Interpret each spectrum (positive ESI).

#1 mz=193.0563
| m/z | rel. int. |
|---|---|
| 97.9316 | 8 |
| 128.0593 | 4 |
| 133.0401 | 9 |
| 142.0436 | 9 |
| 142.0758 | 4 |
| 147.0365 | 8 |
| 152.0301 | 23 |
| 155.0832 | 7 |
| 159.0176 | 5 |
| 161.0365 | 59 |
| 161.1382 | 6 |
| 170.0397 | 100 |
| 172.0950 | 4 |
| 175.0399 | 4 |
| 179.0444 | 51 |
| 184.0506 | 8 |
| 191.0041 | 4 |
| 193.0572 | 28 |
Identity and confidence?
Reads as calcium adduct ion (CaC6H17O2S+). Elutes at 5.5 min.

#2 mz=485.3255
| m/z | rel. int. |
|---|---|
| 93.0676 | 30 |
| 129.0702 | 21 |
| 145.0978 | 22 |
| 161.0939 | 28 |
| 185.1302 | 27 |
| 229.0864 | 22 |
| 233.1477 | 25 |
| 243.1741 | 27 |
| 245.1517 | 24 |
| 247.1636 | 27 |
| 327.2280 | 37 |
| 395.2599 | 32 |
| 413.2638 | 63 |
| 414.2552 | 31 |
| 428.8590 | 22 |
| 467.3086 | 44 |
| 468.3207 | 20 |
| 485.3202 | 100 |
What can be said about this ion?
The ion is C30H45O5+. Elutes at 5.6 min.

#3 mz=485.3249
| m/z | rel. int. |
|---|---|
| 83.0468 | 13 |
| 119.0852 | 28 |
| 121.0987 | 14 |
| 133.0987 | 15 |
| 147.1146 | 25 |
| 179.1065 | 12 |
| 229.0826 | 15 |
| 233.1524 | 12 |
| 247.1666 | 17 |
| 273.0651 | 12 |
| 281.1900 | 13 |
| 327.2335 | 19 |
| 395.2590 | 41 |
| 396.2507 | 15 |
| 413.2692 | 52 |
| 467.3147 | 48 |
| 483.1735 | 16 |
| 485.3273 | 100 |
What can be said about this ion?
Low-mass fragments fit 119.0852 C9H11+. Elutes at 5.6 min.

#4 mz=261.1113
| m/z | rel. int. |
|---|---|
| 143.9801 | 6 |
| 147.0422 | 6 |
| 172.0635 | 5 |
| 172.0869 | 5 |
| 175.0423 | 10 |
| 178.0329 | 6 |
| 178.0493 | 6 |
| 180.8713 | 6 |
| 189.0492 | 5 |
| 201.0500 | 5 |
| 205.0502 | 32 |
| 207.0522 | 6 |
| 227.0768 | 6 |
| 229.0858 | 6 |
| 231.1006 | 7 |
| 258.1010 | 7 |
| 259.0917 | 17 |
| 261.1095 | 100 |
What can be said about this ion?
Ion formula probably C15H17O4+. Elutes at 5.6 min.

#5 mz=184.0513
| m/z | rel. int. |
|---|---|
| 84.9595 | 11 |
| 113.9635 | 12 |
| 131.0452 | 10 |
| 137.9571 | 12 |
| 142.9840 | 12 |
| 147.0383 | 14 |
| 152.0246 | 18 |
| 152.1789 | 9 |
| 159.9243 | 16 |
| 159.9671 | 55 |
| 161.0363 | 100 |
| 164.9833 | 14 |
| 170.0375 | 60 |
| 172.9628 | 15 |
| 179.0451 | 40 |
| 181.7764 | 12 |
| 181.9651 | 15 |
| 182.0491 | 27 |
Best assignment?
Losses from the precursor: CH4O to 152.0246. Elutes at 5.6 min.

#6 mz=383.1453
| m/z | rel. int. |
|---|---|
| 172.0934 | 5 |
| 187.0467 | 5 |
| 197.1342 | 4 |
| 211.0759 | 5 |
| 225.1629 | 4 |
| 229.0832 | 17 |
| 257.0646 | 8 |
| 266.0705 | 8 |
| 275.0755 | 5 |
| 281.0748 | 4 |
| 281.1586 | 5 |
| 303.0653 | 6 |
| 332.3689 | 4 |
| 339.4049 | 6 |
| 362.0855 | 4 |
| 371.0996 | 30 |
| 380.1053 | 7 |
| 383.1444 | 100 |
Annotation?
Ion formula probably C20H24NaO6+. A better scan would help confirm this. Elutes at 5.5 min.

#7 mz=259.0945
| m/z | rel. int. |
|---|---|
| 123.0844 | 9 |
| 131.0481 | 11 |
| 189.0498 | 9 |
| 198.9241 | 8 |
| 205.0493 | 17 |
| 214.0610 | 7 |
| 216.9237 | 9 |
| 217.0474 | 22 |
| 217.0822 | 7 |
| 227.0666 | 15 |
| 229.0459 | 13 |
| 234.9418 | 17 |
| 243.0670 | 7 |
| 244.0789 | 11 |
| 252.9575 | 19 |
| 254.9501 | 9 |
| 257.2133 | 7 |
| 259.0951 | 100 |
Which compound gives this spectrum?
The ion is C15H15O4+. A better scan would help confirm this. Elutes at 5.6 min.

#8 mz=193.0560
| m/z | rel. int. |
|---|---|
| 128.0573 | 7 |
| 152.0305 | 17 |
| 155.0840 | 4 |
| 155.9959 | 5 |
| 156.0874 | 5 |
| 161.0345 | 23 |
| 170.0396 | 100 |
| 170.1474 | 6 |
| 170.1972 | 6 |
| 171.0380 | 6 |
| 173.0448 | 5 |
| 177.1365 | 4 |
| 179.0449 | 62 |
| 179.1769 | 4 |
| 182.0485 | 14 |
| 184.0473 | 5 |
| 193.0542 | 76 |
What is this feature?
Reads as calcium adduct ion (CaC6H17O2S+). Elutes at 5.4 min.

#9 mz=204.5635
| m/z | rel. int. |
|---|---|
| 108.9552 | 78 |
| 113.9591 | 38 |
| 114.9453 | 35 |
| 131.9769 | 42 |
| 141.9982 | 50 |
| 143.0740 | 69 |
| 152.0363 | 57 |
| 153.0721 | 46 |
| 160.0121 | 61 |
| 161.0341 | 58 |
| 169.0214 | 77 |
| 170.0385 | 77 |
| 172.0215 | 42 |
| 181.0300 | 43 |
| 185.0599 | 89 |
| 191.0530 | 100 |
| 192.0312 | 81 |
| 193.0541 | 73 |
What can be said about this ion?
Not annotated. Elutes at 5.5 min.

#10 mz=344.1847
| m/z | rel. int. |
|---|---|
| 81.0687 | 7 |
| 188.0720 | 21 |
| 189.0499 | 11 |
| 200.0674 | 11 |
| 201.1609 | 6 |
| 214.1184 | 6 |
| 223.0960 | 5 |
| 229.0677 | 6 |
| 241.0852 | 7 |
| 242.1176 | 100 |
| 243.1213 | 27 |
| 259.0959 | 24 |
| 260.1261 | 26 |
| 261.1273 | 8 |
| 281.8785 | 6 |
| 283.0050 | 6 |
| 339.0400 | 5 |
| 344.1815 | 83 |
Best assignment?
The ion is C20H26NO4+. Elutes at 5.6 min.

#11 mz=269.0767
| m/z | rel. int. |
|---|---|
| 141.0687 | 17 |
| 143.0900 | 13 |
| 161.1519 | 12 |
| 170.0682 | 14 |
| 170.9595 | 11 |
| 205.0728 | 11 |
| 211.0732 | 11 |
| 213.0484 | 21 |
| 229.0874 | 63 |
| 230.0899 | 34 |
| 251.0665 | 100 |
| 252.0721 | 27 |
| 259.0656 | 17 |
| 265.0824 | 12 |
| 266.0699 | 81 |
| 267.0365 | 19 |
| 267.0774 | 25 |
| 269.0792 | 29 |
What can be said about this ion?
The ion is C14H14NaO4+. A better scan would help confirm this. Elutes at 5.4 min.

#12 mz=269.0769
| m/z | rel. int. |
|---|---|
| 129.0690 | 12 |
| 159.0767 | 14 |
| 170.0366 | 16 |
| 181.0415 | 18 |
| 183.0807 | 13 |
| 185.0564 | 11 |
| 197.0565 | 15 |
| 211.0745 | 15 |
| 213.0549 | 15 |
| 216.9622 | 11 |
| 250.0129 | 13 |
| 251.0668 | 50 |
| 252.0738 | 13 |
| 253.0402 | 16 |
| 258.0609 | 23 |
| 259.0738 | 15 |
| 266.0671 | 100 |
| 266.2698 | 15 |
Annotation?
The ion is C14H14NaO4+. A better scan would help confirm this. Some main peaks are unassigned, so the spectrum may be mixed. Elutes at 5.4 min.

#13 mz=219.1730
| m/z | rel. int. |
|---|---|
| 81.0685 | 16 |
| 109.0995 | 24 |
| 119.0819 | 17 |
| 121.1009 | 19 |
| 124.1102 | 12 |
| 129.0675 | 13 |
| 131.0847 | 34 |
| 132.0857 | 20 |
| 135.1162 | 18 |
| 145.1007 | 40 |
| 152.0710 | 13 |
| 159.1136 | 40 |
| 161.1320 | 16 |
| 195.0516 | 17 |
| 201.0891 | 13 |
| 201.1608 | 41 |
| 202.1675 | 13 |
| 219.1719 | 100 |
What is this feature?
The ion is C15H23O+. Elutes at 5.5 min.

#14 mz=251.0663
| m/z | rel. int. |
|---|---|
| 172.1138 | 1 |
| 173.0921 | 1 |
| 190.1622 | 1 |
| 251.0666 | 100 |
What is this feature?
Ion formula probably C14H12NaO3+. A better scan would help confirm this. Elutes at 5.4 min.

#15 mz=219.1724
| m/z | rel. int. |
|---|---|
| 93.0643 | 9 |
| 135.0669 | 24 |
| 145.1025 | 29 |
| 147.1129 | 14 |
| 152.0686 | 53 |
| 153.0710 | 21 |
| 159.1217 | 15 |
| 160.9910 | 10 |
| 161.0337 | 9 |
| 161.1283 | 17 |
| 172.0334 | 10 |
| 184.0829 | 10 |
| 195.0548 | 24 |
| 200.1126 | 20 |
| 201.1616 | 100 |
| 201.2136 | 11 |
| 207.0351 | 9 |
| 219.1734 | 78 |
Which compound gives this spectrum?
Ion formula probably C15H23O+. A better scan would help confirm this. Elutes at 5.6 min.

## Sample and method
Species: Citrus sinensis
Instrument: maXis 4G
Preparation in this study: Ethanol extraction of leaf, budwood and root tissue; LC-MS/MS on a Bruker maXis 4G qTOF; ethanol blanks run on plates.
Material: Budwood
Setting: orchard grove
Extract: ethanol
Disease rating: 3.5
Genotype: rootstock Cleopatra Mandarin
Strain: Temple scion
Project: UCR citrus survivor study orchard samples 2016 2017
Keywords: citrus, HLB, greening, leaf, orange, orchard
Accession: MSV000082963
